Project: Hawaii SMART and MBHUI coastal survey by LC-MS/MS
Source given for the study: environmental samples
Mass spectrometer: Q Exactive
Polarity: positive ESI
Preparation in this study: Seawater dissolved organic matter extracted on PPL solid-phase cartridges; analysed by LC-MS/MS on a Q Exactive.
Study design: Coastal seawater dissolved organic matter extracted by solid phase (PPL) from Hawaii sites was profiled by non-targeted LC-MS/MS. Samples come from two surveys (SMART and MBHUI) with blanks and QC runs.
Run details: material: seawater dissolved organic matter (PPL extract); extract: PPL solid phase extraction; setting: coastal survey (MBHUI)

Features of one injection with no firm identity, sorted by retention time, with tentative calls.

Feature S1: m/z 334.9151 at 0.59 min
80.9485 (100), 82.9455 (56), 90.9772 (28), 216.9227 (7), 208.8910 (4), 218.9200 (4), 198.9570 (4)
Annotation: Reads as inorganic or metal-containing ion. (p = 0.80)

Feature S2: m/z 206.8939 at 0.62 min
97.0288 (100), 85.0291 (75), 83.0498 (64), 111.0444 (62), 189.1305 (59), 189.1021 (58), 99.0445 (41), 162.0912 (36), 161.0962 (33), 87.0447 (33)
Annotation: Unassigned.

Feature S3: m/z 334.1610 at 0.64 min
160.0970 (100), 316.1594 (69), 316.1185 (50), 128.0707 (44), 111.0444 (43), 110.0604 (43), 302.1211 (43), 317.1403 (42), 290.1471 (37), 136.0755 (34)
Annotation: Fragments with one fitting formula: 160.0970 C7H14NO3+, 128.0707 C6H10NO2+, 111.0444 C6H7O2+, 110.0604 C6H8NO+.

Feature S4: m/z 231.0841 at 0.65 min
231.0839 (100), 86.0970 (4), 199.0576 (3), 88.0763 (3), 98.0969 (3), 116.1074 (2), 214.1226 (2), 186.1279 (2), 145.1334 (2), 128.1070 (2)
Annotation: Reads as inorganic or metal-containing ion. This scan alone may not settle the call. (p = 0.78)

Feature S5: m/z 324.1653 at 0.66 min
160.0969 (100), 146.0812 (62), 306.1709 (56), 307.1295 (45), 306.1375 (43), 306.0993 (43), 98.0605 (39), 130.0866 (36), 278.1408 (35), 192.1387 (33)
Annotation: Fragments with one fitting formula: 160.0969 C7H14NO3+, 146.0812 C6H12NO3+, 130.0866 C6H12NO2+, 98.0605 C5H8NO+.

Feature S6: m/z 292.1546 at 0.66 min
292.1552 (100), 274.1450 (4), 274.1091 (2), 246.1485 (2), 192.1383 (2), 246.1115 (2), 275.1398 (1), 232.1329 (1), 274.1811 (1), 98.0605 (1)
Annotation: Ion formula probably C16H22NO4+. (p = 0.60).
Peaks:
98.0605 C5H8NO+
192.1383 C12H18NO+
274.1450 C16H20NO3+
292.1552 C16H22NO4+ (precursor)

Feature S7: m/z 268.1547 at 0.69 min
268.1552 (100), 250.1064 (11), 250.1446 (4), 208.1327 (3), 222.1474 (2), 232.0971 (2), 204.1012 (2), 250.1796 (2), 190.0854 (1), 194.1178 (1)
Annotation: Ion formula probably C14H22NO4+. This ion alone may not settle the call.

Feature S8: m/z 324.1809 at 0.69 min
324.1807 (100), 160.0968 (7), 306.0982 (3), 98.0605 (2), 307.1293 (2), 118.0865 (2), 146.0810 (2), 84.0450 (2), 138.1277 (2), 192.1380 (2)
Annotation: Ion formula probably C17H26NO5+. (p = 0.72).
Peaks:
84.0450 C4H6NO+
98.0605 C5H8NO+
118.0865 C5H12NO2+
138.1277 C9H16N+
146.0810 C6H12NO3+
160.0968 C7H14NO3+
192.1380 C12H18NO+
324.1807 C17H26NO5+ (precursor)

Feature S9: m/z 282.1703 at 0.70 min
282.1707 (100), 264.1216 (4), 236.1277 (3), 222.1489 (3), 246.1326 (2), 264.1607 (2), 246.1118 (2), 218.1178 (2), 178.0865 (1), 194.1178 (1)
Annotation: Likely formula C15H23NO4 ([M+H]+, ion C15H24NO4+). (p = 0.85).
Peaks:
178.0865 C10H12NO2+
194.1178 C11H16NO2+
218.1178 C13H16NO2+
222.1489 C13H20NO2+
264.1607 C15H22NO3+
282.1707 C15H24NO4+ (precursor)

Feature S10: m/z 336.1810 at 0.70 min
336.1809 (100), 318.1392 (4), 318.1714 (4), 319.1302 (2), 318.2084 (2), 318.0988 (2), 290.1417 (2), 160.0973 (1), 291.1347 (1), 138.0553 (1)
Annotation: Precursor loses H2O to 318.1714. Fragments with one fitting formula: 160.0973 C7H14NO3+, 138.0553 C7H8NO2+.

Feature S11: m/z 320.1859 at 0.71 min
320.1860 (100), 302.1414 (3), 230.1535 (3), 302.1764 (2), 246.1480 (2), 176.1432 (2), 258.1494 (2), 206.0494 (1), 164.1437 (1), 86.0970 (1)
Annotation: Precursor loses H2O to 302.1764. Fragments with one fitting formula: 164.1437 C11H18N+, 86.0970 C5H12N+. Often a marker: 86.0970 (leucine or isoleucine immonium); isomers are possible.

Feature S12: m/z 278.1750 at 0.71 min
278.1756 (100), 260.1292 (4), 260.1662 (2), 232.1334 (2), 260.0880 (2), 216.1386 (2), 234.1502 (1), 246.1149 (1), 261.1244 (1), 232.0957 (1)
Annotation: Ion formula probably C16H24NO3+. (p = 0.85).
Peaks:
216.1386 C14H18NO+
232.1334 C14H18NO2+
234.1502 C14H20NO2+
260.1662 C16H22NO2+
278.1756 C16H24NO3+ (precursor)

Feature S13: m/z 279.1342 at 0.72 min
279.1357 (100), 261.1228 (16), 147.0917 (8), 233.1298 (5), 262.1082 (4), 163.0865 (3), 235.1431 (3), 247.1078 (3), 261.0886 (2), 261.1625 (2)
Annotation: Likely formula C14H18N2O4 ([M+H]+, ion C14H19N2O4+). (p = 0.77).
Peaks:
147.0917 C9H11N2+
163.0865 C9H11N2O+
233.1298 C13H17N2O2+
247.1078 C13H15N2O3+
262.1082 C14H16NO4+
279.1357 C14H19N2O4+ (precursor)

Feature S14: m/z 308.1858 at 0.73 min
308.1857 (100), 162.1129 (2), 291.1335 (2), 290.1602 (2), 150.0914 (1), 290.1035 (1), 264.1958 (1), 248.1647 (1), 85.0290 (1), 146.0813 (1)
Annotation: Ion formula probably C17H26NO4+. (p = 0.60).
Peaks:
85.0290 C4H5O2+
146.0813 C6H12NO3+
150.0914 C9H12NO+
162.1129 C7H16NO3+
248.1647 C15H22NO2+
264.1958 C16H26NO2+
308.1857 C17H26NO4+ (precursor)

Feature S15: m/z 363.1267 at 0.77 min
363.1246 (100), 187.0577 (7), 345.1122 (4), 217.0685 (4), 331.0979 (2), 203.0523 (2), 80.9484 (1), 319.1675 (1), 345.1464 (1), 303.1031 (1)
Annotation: Likely calcium adduct ion: CaC13H27N2O5S+. (p = 0.54)

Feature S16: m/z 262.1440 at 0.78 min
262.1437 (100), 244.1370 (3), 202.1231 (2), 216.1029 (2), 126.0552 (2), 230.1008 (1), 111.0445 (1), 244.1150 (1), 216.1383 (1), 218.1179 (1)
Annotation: Ion formula probably C15H20NO3+. (p = 0.83).
Peaks:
111.0445 C6H7O2+
126.0552 C6H8NO2+
202.1231 C13H16NO+
216.1029 C13H14NO2+
216.1383 C14H18NO+
218.1179 C13H16NO2+
262.1437 C15H20NO3+ (precursor)

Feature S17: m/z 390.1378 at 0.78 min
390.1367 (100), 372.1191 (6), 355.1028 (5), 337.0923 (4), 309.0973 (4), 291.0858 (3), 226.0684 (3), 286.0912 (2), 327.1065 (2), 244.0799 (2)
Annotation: Precursor loses H2O + NH3 to 355.1028, C6H10O4 to 244.0799.

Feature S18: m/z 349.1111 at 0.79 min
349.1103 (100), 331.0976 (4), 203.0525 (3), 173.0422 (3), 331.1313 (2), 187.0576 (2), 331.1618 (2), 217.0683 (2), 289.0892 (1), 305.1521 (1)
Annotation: Not annotated.

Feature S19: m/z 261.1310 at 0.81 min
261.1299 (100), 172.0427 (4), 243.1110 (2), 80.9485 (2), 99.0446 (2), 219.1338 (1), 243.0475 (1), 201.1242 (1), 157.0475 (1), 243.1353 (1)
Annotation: No annotation.

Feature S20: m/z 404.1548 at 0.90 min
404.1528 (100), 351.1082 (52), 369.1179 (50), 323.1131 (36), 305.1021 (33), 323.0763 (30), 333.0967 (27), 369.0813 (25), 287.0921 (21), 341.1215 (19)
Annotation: Unknown.

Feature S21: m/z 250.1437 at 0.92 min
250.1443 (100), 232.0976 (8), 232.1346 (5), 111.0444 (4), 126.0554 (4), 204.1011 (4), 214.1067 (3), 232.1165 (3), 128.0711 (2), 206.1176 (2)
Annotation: Ion formula probably C14H20NO3+. (p = 0.86).
Peaks:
111.0444 C6H7O2+
126.0554 C6H8NO2+
128.0711 C6H10NO2+
206.1176 C12H16NO2+
232.1346 C14H18NO2+
250.1443 C14H20NO3+ (precursor)

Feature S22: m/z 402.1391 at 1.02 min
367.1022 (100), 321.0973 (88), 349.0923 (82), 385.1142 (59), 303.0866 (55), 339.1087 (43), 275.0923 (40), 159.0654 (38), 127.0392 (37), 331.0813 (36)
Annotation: Likely formula C17H20O10 ([M+NH4]+, ion C17H24NO10+). (p = 0.97).
Peaks:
127.0392 C6H7O3+
159.0654 C7H11O4+
275.0923 C15H15O5+
303.0866 C16H15O6+
321.0973 C16H17O7+
339.1087 C16H19O8+
349.0923 C17H17O8+
385.1142 C17H21O10+

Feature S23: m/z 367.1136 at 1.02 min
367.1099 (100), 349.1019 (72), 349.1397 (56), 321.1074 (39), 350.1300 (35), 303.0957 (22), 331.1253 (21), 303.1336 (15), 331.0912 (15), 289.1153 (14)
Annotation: No confident match or formula.

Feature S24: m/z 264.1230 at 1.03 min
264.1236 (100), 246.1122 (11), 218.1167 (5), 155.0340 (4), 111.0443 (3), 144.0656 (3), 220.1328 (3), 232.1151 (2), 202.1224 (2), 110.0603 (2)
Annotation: The ion is C14H18NO4+. (p = 0.99).
Peaks:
110.0603 C6H8NO+
111.0443 C6H7O2+
144.0656 C6H10NO3+
155.0340 C7H7O4+
202.1224 C13H16NO+
264.1236 C14H18NO4+ (precursor)

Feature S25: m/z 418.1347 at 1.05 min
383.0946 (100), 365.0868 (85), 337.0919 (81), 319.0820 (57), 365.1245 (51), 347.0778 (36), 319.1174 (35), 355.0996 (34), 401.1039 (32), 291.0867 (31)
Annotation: Ion formula probably C17H24NO11+. (p = 0.85).
Peaks:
291.0867 C15H15O6+
319.0820 C16H15O7+
337.0919 C16H17O8+
347.0778 C17H15O8+
365.0868 C17H17O9+

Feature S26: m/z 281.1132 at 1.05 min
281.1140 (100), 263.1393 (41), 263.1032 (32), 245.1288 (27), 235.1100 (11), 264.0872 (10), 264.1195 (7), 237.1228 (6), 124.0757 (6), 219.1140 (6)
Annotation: The ion is C13H17N2O5+. This scan alone may not settle the call.

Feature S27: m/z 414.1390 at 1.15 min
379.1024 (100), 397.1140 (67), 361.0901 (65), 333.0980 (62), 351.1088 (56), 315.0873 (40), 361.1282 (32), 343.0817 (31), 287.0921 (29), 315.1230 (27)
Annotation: Precursor loses NH3 to 397.1140, H2O + NH3 to 379.1024.

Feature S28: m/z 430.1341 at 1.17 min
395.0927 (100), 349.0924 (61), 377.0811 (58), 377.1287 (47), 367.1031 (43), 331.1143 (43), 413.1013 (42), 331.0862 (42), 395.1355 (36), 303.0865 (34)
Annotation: Likely formula C18H20O11 ([M+NH4]+, ion C18H24NO11+).

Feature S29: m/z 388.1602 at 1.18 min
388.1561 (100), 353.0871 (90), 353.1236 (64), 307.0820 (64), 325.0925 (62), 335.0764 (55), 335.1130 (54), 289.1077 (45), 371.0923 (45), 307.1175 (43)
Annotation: Precursor loses H2O + NH3 to 353.1236.

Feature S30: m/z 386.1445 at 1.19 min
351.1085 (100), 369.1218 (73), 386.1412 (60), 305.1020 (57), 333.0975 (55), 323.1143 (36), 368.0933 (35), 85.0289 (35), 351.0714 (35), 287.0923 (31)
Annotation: Precursor loses H2O + NH3 to 351.1085. Fragments with one fitting formula: 85.0289 C4H5O2+.

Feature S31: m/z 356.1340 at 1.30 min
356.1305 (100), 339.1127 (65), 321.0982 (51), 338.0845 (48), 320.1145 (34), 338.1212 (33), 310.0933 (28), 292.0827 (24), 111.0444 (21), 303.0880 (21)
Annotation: Precursor loses H2O + NH3 to 321.0982, 2 H2O to 320.1145, C2H6O to 310.0933. Fragments with one fitting formula: 111.0444 C6H7O2+.

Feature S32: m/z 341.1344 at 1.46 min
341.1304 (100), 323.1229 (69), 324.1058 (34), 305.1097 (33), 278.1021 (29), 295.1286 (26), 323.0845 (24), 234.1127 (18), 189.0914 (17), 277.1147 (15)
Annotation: No confident match or formula.

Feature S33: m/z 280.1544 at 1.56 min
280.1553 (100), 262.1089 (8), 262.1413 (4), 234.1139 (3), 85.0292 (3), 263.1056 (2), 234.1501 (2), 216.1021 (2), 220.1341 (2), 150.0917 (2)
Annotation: Ion formula probably C15H22NO4+. (p = 0.85).
Peaks:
85.0292 C4H5O2+
150.0917 C9H12NO+
216.1021 C13H14NO2+
220.1341 C13H18NO2+
234.1139 C13H16NO3+
234.1501 C14H20NO2+
280.1553 C15H22NO4+ (precursor)

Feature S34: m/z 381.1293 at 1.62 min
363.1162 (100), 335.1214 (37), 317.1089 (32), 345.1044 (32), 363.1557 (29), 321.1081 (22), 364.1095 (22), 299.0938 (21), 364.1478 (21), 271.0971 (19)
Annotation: Unassigned.
